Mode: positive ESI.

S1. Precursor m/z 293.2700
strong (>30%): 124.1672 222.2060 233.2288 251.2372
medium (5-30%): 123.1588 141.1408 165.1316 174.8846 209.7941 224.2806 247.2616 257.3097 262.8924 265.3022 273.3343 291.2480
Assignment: Composition C17H33N4+; not identified further. A better scan would help confirm this. Retention 87.6 min.

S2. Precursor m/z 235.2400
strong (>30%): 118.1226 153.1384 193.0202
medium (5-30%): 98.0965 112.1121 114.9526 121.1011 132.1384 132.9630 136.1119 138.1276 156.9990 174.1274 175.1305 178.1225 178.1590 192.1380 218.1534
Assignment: Possibly a dimer of the ion at 118.1226. Small ions: 132.1384 C7H18NO+, 121.1011 C9H13+. No confident formula. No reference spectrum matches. Retention 88.3 min.

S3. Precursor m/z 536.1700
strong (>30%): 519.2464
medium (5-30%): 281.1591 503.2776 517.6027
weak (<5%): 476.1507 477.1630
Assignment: Reads as siloxane background ion. A better scan would help confirm this. Retention 88.6 min.

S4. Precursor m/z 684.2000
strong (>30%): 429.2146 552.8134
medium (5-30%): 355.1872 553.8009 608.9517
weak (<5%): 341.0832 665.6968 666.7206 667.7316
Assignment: Reads as siloxane background ion. A better scan would help confirm this. Retention 90.1 min.

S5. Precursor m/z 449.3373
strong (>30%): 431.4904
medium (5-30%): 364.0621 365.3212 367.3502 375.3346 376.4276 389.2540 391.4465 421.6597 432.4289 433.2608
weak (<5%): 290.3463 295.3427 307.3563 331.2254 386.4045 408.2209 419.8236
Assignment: Tentative composition C26H45N2O4+. A better scan would help confirm this. Retention 90.0 min.

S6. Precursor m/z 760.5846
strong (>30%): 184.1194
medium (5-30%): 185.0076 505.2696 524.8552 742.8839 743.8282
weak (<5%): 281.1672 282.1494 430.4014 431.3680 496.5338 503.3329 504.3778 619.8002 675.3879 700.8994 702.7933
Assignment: Composition C42H83NO8P+; not identified further. A better scan would help confirm this. Much of the strong signal is not assigned to this ion. Retention 88.6 min.

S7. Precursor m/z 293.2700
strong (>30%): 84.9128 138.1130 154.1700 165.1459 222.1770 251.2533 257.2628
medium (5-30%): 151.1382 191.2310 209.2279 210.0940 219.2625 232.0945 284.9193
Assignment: Composition C17H33N4+; not identified further. A better scan would help confirm this. Much of the strong signal is not assigned to this ion. Retention 86.3 min.

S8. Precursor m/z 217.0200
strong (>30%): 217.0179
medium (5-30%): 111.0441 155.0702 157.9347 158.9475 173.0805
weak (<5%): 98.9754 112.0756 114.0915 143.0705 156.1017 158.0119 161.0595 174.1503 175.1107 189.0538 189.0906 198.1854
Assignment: No confident formula. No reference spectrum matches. Retention 88.1 min.

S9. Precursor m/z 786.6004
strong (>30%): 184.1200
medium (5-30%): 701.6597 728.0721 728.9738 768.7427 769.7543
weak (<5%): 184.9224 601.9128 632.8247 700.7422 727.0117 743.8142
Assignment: Tentative composition C44H85NO8P+. Much of the strong signal is not assigned to this ion. Retention 90.1 min.

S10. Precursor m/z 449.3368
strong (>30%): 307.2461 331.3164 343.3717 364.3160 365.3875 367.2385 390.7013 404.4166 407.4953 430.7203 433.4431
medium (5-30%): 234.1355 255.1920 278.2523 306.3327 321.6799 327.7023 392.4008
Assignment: Tentative composition C26H45N2O4+. A better scan would help confirm this. Much of the strong signal is not assigned to this ion. Retention 86.8 min.

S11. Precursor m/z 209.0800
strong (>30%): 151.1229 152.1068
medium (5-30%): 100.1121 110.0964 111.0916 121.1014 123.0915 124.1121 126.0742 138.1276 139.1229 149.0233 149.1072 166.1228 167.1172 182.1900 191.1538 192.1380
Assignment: Tentative composition C11H13O4+. A better scan would help confirm this. Retention 88.2 min.

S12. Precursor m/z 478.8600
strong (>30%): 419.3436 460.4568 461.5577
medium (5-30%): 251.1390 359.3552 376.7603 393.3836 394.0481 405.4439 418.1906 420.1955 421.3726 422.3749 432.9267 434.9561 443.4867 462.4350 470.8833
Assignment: Reads as inorganic or metal-containing ion. A better scan would help confirm this. Retention 88.3 min.

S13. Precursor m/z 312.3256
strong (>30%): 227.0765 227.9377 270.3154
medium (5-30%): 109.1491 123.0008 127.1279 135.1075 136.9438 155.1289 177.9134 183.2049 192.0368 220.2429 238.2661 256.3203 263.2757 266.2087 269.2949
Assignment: Tentative composition C20H42NO+. Much of the strong signal is not assigned to this ion. Retention 86.6 min.

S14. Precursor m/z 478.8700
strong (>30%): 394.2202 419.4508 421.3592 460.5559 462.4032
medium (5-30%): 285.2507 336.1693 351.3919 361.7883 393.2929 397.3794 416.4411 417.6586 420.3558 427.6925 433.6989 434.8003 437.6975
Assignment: Reads as inorganic or metal-containing ion. A better scan would help confirm this. Retention 87.2 min.

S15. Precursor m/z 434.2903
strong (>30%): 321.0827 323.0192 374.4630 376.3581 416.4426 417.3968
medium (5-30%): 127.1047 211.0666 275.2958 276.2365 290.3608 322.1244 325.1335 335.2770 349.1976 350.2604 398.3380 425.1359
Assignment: Tentative composition C25H40NO5+. A better scan would help confirm this. Much of the strong signal is not assigned to this ion. Retention 88.9 min.

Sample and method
Organism or sample type: Homo sapiens
Instrument: LTQ Orbitrap Velos
This injection: time: 12 h; method: lipidomics LC-MS/MS positive mode, HSS T3 column, LTQ Orbitrap Velos; treatment: mock infection; material: primary human airway epithelial cells
Title: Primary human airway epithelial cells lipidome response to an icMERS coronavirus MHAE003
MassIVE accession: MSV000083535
